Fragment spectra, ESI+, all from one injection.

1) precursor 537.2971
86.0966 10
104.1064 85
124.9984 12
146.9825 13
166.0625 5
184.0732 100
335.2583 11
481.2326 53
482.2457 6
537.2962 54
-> Precursor loses C4H8 to 481.2326. Fragments with one fitting formula: 104.1064 C5H14NO+, 86.0966 C5H12N+. No formula scored well. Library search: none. tR 7.2 min.

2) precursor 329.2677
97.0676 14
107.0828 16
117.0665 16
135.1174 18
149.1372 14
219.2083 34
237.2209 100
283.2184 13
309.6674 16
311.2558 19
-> Precursor loses H2O to 311.2558. No formula scored well. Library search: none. tR 9.1 min.

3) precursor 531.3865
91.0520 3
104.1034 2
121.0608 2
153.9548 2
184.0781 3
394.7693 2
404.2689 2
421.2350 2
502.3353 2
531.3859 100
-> Best ion formula, uncertain: C27H56NaO8+. Another ion of the same compound would help confirm this. tR 9.4 min.

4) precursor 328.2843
83.0860 9 C6H11+
90.0540 100 C3H8NO2+
91.0591 9
95.0824 11
109.1018 10 C8H13+
117.0733 13
125.0900 10
137.0087 11
239.2395 14
247.2375 9
-> C19H38NO3+; most likely C19H37NO3 as [M+H]+. No structure assigned. Likely class: Carboxylic acids and derivatives. tR 9.6 min.
Ranked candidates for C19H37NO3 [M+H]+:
  Ala-C16:0, CCCCCCCCCCCCCCCC(=O)NC(C)C(=O)O: 0.14
  none of these: 0.86

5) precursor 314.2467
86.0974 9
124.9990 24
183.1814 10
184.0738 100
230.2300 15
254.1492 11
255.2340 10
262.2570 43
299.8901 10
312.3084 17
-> No formula scored well. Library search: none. tR 9.8 min.

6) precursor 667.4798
146.9833 20 C4H4O4P+
165.0913 37 C10H13O2+
184.0719 44
236.0684 7
484.4136 65 C32H54NO2+
608.4143 18
609.4086 8
664.4427 11
665.4550 8
667.4791 100 C35H69N2NaO6P+ precursor
-> A weak lead: SM 30:2;O2, C35H69N2O6P, [M+Na]+. Another ion of the same compound would help confirm this. tR 9.8 min.

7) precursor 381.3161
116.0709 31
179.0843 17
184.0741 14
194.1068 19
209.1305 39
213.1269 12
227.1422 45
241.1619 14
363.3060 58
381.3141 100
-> Precursor loses H2O to 363.3060. No formula scored well. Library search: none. tR 10.3 min.

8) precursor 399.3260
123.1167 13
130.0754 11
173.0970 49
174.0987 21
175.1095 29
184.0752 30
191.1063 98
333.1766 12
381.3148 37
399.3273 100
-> Precursor loses H2O to 381.3148. Fragments with one fitting formula: 123.1167 C9H15+. No formula scored well. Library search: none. tR 10.6 min.

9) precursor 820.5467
124.9997 9
146.9818 7 C2H5NaO4P+
184.0730 100
185.0763 9
637.4793 12
638.4849 4
804.5534 12
805.5604 5
817.5786 4
820.5474 18 C44H80NNaO9P+ precursor
-> Ion formula C44H80NNaO9P+; adduct and structure open. Likely class: Glycerophospholipids. A better scan would help confirm this. tR 11.0 min.

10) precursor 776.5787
86.0961 5 C5H12N+
124.9991 8 C2H6O4P+
146.9811 11
184.0731 100 C5H15NO4P+
185.0762 6
756.5557 4
776.5815 5 C42H83NO9P+ precursor
-> Best ion formula, uncertain: C42H83NO9P+. Likely class: Glycerophospholipids. tR 12.1 min.

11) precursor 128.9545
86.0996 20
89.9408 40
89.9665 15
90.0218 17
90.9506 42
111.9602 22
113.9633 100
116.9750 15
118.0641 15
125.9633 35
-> Reads as inorganic or metal-containing ion. tR 15.0 min.

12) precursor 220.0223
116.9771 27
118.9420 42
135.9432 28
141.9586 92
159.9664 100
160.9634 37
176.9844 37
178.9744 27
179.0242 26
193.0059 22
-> Reads as inorganic or metal-containing ion. tR 15.0 min.

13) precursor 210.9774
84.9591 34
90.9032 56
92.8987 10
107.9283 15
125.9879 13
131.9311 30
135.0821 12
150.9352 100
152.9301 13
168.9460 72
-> Reads as inorganic or metal-containing ion. tR 15.0 min.

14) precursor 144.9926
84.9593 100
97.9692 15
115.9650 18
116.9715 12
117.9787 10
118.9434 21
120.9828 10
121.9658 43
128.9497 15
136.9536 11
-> Reads as inorganic or metal-containing ion. tR 15.0 min.

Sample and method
Organism: Homo sapiens
MS platform: maXis 4G
Preparation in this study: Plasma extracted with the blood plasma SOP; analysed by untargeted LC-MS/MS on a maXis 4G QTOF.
Material: blood plasma
Clinical group: healthy
Data set: Nobel twin study blood plasma
MassIVE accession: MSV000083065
